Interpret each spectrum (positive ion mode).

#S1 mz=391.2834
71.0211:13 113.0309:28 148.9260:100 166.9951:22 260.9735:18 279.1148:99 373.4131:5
Best ion formula, uncertain: C24H39O4+. This scan alone may not settle the call. Some main peaks are unassigned, so the spectrum may be mixed. Observed at 4459 s.

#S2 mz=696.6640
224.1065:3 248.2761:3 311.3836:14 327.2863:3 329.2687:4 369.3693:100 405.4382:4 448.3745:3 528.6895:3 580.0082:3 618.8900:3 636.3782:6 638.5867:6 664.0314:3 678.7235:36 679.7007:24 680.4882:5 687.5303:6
Best ion formula, uncertain: C47H86NO2+. This scan alone may not settle the call. Observed at 4460 s.

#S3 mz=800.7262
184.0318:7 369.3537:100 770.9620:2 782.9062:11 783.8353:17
Best ion formula, uncertain: C55H94NO2+. Observed at 4478 s.

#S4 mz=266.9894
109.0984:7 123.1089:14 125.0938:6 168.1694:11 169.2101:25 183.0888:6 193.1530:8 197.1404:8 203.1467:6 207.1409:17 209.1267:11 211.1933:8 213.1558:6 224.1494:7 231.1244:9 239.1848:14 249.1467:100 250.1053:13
Reads as inorganic or metal-containing ion. This scan alone may not settle the call. Observed at 4479 s.

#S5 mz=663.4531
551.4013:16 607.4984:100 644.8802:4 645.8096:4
Ion formula C42H64O4P+; adduct and structure open. This scan alone may not settle the call. Observed at 4488 s.

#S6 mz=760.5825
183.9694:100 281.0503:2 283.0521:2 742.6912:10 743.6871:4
Best ion formula, uncertain: C42H83NO8P+. This scan alone may not settle the call. Some main peaks are unassigned, so the spectrum may be mixed. Observed at 4489 s.

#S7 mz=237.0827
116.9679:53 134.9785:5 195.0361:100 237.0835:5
Reads as calcium adduct ion (CaC8H21O3S+). Observed at 4490 s.

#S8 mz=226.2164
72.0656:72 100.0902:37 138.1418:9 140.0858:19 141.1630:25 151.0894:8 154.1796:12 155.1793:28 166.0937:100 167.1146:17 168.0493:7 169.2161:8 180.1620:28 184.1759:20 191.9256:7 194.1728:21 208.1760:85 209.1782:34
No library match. Formula: undetermined. Small ions: 155.1793 C11H23+, 141.1630 C10H21+. Observed at 4493 s.

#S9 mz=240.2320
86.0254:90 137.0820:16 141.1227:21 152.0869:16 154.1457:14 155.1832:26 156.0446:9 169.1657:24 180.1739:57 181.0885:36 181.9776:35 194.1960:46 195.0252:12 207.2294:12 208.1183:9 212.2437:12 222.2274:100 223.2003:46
Best ion formula, uncertain: C15H30NO+. Some main peaks are unassigned, so the spectrum may be mixed. Observed at 4494 s.

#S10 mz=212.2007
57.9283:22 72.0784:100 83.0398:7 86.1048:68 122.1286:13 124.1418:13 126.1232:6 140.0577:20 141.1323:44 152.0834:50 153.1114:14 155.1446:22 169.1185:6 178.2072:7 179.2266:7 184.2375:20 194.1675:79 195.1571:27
Best ion formula, uncertain: C13H26NO+. Some main peaks are unassigned, so the spectrum may be mixed. Observed at 4495 s.

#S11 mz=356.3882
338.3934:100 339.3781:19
Ion formula C23H50NO+; adduct and structure open. This scan alone may not settle the call. Some main peaks are unassigned, so the spectrum may be mixed. Observed at 4496 s.

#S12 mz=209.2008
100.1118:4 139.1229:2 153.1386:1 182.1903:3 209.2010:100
Ion C13H25N2+, likely [M+H]+ of C13H24N2; structure open. Observed at 4499 s.
Peak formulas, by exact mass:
  209.2010 = precursor
  182.1903 = C12H24N+ loss of HCN
  153.1386 = C9H17N2+ loss of C4H8
  139.1229 = C8H15N2+ loss of C5H10
  100.1118 = C6H14N+ loss of C7H11N

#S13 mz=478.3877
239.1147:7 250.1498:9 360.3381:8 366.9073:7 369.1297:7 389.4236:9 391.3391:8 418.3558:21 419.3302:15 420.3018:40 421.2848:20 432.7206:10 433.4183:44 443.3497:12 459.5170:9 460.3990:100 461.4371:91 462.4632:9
Best ion formula, uncertain: C29H52NO4+. This scan alone may not settle the call. Some main peaks are unassigned, so the spectrum may be mixed. Observed at 4504 s.

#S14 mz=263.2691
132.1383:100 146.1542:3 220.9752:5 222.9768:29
Best ion formula, uncertain: C14H35N2O2+. Observed at 4504 s.
Peak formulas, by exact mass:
  132.1383 = C7H18NO+ loss of C7H17NO

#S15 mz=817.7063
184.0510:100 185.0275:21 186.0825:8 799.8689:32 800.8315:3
Tentatively the lipid SM 42:1;O2 (C47H95N2O6P, [M+H]+). What was isolated is the M+2 isotope of that ion. Observed at 4513 s.

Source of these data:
Organism or sample type: Homo sapiens
MS platform: LTQ Orbitrap Velos
Study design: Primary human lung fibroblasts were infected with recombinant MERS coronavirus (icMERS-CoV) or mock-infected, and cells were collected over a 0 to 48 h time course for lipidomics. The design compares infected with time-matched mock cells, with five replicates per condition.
Run details: material: primary lung fibroblasts; method: lipidomics LC-MS/MS, positive mode, HSS T3, LTQ Orbitrap Velos; treatment: mock infection (no virus); time: 0 h
Dataset: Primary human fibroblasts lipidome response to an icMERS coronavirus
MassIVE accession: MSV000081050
